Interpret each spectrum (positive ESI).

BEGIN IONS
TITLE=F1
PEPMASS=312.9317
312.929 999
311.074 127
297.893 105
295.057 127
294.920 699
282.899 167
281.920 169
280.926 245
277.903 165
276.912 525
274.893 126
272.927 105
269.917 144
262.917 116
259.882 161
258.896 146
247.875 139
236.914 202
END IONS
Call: Neutral losses: H2O to 294.920, 2 H2O to 276.912. tR 135 s.

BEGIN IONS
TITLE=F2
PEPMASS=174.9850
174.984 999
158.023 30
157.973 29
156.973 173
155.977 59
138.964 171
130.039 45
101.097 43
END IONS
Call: Reads as inorganic or metal-containing ion. tR 126 s.

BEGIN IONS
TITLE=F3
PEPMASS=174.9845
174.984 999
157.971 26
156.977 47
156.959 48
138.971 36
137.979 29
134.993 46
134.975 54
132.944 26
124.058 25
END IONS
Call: Reads as inorganic or metal-containing ion. A better scan would help confirm this. tR 135 s.

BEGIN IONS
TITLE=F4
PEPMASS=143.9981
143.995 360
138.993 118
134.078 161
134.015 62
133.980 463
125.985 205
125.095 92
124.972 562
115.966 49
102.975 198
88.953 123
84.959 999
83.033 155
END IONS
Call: Reads as inorganic or metal-containing ion. tR 140 s.

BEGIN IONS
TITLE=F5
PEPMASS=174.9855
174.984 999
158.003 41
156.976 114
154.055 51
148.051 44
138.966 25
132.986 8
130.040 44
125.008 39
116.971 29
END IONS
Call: Reads as inorganic or metal-containing ion. A better scan would help confirm this. tR 128 s.

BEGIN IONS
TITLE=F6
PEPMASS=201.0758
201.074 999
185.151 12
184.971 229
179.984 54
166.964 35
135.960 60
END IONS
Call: Reads as inorganic or metal-containing ion. A better scan would help confirm this. tR 125 s.

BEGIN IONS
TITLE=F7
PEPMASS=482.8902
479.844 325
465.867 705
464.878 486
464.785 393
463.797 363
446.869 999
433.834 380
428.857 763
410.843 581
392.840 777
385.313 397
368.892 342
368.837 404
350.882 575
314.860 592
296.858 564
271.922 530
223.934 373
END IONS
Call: Neutral losses: NH3 to 465.867, H2O to 464.878, 2 H2O to 446.869, 3 H2O to 428.857. tR 133 s.

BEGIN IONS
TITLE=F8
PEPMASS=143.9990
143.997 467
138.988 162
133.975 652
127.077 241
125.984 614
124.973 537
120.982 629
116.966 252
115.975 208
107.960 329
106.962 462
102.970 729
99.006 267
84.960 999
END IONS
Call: Reads as inorganic or metal-containing ion. A better scan would help confirm this. tR 128 s.

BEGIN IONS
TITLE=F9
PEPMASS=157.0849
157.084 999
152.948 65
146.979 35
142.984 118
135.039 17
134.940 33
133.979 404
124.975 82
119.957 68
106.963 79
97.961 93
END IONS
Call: Reads as inorganic or metal-containing ion. tR 124 s.

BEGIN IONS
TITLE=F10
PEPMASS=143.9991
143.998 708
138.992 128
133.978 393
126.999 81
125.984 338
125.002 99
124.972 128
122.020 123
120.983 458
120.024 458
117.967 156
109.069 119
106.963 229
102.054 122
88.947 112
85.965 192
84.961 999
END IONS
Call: Tentative composition C3H8Cl2NO+. A better scan would help confirm this. Some main peaks are unassigned, so the spectrum may be mixed. tR 122 s.

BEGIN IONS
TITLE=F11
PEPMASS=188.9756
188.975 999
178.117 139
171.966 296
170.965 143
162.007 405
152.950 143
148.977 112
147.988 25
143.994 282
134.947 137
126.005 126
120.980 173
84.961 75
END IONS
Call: Reads as inorganic or metal-containing ion. A better scan would help confirm this. tR 138 s.

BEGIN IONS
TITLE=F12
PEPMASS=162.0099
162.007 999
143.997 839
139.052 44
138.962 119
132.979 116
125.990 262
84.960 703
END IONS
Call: Reads as metal adduct ion. tR 128 s.

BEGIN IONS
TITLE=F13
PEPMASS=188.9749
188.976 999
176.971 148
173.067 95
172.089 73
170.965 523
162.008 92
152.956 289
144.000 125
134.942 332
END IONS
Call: Reads as inorganic or metal-containing ion. tR 133 s.

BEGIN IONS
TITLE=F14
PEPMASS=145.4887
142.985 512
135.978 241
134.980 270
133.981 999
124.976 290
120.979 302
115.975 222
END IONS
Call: Reads as inorganic or metal-containing ion. tR 130 s.

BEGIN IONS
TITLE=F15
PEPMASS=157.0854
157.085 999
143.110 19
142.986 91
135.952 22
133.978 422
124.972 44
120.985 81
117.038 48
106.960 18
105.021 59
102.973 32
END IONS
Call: Reads as inorganic or metal-containing ion. tR 132 s.

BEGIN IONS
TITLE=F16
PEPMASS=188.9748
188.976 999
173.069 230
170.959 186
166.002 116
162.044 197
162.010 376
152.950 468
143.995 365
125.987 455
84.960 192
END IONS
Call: Reads as inorganic or metal-containing ion. tR 137 s.

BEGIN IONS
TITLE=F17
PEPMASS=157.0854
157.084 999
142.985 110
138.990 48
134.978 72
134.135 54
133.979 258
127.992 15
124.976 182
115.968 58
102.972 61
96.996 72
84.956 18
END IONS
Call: Reads as inorganic or metal-containing ion. tR 129 s.

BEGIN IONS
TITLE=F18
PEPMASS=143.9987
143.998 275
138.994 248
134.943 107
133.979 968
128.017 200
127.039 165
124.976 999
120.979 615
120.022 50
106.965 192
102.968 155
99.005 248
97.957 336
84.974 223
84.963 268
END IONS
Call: Reads as inorganic or metal-containing ion. A better scan would help confirm this. tR 137 s.

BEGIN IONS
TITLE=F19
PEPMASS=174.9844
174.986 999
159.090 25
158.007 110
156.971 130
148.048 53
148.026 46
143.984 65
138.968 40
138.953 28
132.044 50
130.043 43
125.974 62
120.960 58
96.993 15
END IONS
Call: Reads as inorganic or metal-containing ion. A better scan would help confirm this. tR 124 s.

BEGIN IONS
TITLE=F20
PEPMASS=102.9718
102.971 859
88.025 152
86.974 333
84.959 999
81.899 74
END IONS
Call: Reads as inorganic or metal-containing ion. tR 138 s.

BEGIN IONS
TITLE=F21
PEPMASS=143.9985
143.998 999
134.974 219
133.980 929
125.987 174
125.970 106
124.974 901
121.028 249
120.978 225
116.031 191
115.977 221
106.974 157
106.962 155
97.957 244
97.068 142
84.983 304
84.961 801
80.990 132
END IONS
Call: Reads as inorganic or metal-containing ion. tR 129 s.

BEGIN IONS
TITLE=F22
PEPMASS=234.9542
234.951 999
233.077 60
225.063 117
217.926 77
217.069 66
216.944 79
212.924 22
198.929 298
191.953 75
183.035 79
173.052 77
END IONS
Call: Reads as inorganic or metal-containing ion. A better scan would help confirm this. tR 128 s.

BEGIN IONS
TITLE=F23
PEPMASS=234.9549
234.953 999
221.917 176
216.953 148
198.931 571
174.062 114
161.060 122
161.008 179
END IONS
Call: Reads as inorganic or metal-containing ion. A better scan would help confirm this. tR 122 s.

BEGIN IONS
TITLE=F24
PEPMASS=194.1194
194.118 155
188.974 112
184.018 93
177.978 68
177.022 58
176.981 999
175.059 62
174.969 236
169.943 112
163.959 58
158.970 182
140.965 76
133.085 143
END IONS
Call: Reads as inorganic or metal-containing ion. tR 132 s.

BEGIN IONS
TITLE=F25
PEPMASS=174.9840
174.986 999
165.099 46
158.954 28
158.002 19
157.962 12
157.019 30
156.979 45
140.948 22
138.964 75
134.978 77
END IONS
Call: Reads as inorganic or metal-containing ion. A better scan would help confirm this. tR 122 s.

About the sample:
Mass spectrometer: maXis
Run type: blank
Method: C18 reverse phase, ESI positive, maXis
Title: Shiseido skin samples
